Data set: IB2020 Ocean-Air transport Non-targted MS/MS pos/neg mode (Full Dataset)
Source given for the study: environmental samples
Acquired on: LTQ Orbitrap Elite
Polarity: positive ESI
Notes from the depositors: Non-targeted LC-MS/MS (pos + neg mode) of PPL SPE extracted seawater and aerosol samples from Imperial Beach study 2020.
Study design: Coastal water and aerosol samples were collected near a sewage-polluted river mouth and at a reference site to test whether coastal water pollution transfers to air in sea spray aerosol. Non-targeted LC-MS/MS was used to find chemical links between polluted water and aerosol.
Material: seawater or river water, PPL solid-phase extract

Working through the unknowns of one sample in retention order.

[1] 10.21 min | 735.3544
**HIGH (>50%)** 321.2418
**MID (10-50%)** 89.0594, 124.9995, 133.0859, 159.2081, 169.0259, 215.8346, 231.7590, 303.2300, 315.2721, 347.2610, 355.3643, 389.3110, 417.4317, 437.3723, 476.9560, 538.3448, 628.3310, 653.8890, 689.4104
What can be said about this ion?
Small ions: 89.0594 C4H9O2+. No confident formula. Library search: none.

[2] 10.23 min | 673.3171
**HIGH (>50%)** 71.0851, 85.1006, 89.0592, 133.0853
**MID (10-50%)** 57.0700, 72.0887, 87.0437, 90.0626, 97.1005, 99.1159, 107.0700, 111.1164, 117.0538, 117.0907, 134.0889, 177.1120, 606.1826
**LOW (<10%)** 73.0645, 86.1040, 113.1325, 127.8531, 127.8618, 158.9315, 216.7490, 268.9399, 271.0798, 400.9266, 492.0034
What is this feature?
Small ions: 117.0907 C6H13O2+, 117.0538 C5H9O3+, 113.1325 C8H17+, 111.1164 C8H15+, 107.0700 C4H11O3+, 97.1005 C7H13+, 89.0592 C4H9O2+, 87.0437 C4H7O2+, 85.1006 C6H13+, 73.0645 C4H9O+, 71.0851 C5H11+, 57.0700 C4H9+. No confident formula. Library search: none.

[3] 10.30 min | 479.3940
**HIGH (>50%)** 71.0851 [C5H11+], 85.1006 [C6H13+], 89.0592, 133.0854
**MID (10-50%)** 57.0695 [C4H9+], 69.0694 [C5H9+], 97.1006 [C7H13+], 99.1162 [C7H15+], 111.1162 [C8H15+], 131.1061 [C7H15O2+], 177.1115
**LOW (<10%)** 59.0489 [C3H7O+], 73.0643, 83.0849 [C6H11+], 87.0435 [C4H7O2+], 87.0800 [C5H11O+], 103.0749 [C5H11O2+], 107.0696 [C4H11O3+], 113.1320 [C8H17+], 117.0902 [C6H13O2+], 125.1326, 129.0904 [C7H13O2+], 130.0862, 131.0697, 147.1007 [C7H15O3+], 151.0971, 191.1287, 399.3127
Annotation?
[M+H]+ of C26H54O7; a weak lead is 3,6,9,12,15,18-Hexaoxadotriacontan-1-ol, CCCCCCCCCCCCCCOCCOCCOCCOCCOCCOCCO or something close to it. Likely class: Organooxygen compounds. Estimated probability 0.64.
Candidates for C26H54O7 [M+H]+, with the chance of each: 3,6,9,12,15,18-Hexaoxadotriacontan-1-ol, CCCCCCCCCCCCCCOCCOCCOCCOCCOCCOCCO, p=0.64 | none of these, p=0.36

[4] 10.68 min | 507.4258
**HIGH (>50%)** 71.0850 [C5H11+], 85.1006 [C6H13+]
**MID (10-50%)** 57.0702 [C4H9+], 59.0494 [C3H7O+], 69.0694 [C5H9+], 83.0849 [C6H11+], 89.0592, 97.1006 [C7H13+], 103.0747 [C5H11O2+], 111.1161 [C8H15+], 125.1319 [C9H17+], 133.0853, 147.1005 [C7H15O3+]
**LOW (<10%)** 57.0674, 59.0464, 73.0648, 87.0440 [C4H7O2+], 87.0800 [C5H11O+], 99.1158 [C7H15+], 101.0596, 107.0703 [C4H11O3+], 113.1320 [C8H17+], 117.0912 [C6H13O2+], 127.1482 [C9H19+], 129.0910, 131.1061 [C7H15O2+], 149.1176, 191.1281
What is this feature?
Tentative composition C28H59O7+. Likely class: Organooxygen compounds. Estimated probability 0.81.

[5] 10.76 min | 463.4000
**HIGH (>50%)** 71.0851 [C5H11+], 85.1007 [C6H13+]
**MID (10-50%)** 57.0696 [C4H9+], 59.0489 [C3H7O+], 69.0694 [C5H9+], 83.0852 [C6H11+], 89.0591, 97.1008 [C7H13+], 99.1166 [C7H15+], 103.0749 [C5H11O2+], 111.1164 [C8H15+], 125.1321 [C9H17+]
**LOW (<10%)** 94.9036, 113.1319 [C8H17+], 116.0946, 121.0860 [C5H13O3+], 127.1479 [C9H19+], 130.0866, 147.0470, 147.1011 [C7H15O3+], 182.1235, 205.8314, 219.0271, 286.1760, 400.2353, 434.7276
What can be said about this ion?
Tentative composition C26H55O6+. Estimated probability 0.56.
Candidates for C26H54O6 [M+H]+, with the chance of each: CCCCCCCCCCCCCOCC(C)OCC(C)OCC(C)OCCOCCO, p=0.40 | none of these, p=0.60

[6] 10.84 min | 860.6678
**HIGH (>50%)** 85.1007 [C6H13+], 89.0592 [C4H9O2+], 133.0855
**MID (10-50%)** 57.0695 [C4H9+], 71.0852 [C5H11+], 83.0852 [C6H11+], 87.0436 [C4H7O2+], 97.1010 [C7H13+], 99.1165 [C7H15+], 101.0588 [C5H9O2+], 103.0748 [C5H11O2+], 111.1163 [C8H15+], 117.0903 [C6H13O2+], 125.1318 [C9H17+], 127.1478 [C9H19+], 129.0905 [C7H13O2+], 131.1062 [C7H15O2+], 147.1010 [C7H15O3+], 177.1115
**LOW (<10%)** 69.0694 [C5H9+], 107.0693 [C4H11O3+], 113.1319 [C8H17+], 131.0696 [C6H11O3+], 149.1168 [C7H17O3+], 175.1317 [C9H19O3+], 191.1273 [C9H19O4+], 417.3062, 454.3689
What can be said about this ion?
Likely formula C44H90O14 ([M+NH4]+, ion C44H94NO14+). Estimated probability 0.74.

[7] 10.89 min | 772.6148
**HIGH (>50%)** 71.0852 [C5H11+], 85.1008 [C6H13+], 89.0593 [C4H9O2+]
**MID (10-50%)** 57.0696 [C4H9+], 69.0697 [C5H9+], 83.0850 [C6H11+], 87.0437 [C4H7O2+], 97.1009 [C7H13+], 99.1162 [C7H15+], 103.0751 [C5H11O2+], 111.1163 [C8H15+], 113.1322 [C8H17+], 117.0906 [C6H13O2+], 125.1323 [C9H17+], 131.1063 [C7H15O2+], 133.0855, 147.1012 [C7H15O3+], 177.1124, 191.1274 [C9H19O4+], 297.2779 [C19H37O2+]
**LOW (<10%)** 59.0493 [C3H7O+], 73.0649 [C4H9O+], 87.0805 [C5H11O+], 101.0596 [C5H9O2+], 107.0700 [C4H11O3+], 127.1483 [C9H19+], 129.0912 [C7H13O2+], 130.0866
What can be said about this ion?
[M+NH4]+ of C40H82O12; a weak lead is CCCCCCCCCCCCCCCCCCOCCOCCOCCOCCOCCOCCOCCOCCOCCOCCOCCO or something close to it. Likely class: Organooxygen compounds. Estimated probability 0.52.

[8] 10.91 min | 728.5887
**HIGH (>50%)** 71.0852 [C5H11+], 85.1008 [C6H13+], 89.0593
**MID (10-50%)** 57.0696 [C4H9+], 69.0695 [C5H9+], 83.0852 [C6H11+], 87.0437 [C4H7O2+], 97.1008 [C7H13+], 99.1165 [C7H15+], 103.0750 [C5H11O2+], 111.1164 [C8H15+], 113.1320 [C8H17+], 117.0905 [C6H13O2+], 125.1322 [C9H17+], 131.1063 [C7H15O2+], 133.0856, 147.1010 [C7H15O3+], 297.2781 [C19H37O2+]
**LOW (<10%)** 59.0488 [C3H7O+], 73.0644 [C4H9O+], 87.0802 [C5H11O+], 101.0592 [C5H9O2+], 107.0697 [C4H11O3+], 127.1476 [C9H19+], 129.0906 [C7H13O2+], 161.1165 [C8H17O3+], 177.1116, 191.1273 [C9H19O4+]
Annotation?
[M+NH4]+ of C38H78O11; a weak lead is CCCCCCCCCCCCCCCCCCOCCOCCOCCOCCOCCOCCOCCOCCOCCOCCO or something close to it. Likely class: Organooxygen compounds. Estimated probability 0.65.
Candidates for C38H78O11 [M+NH4]+, with the chance of each: CCCCCCCCCCCCCCCCCCOCCOCCOCCOCCOCCOCCOCCOCCOCCOCCO, p=0.65 | none of these, p=0.35
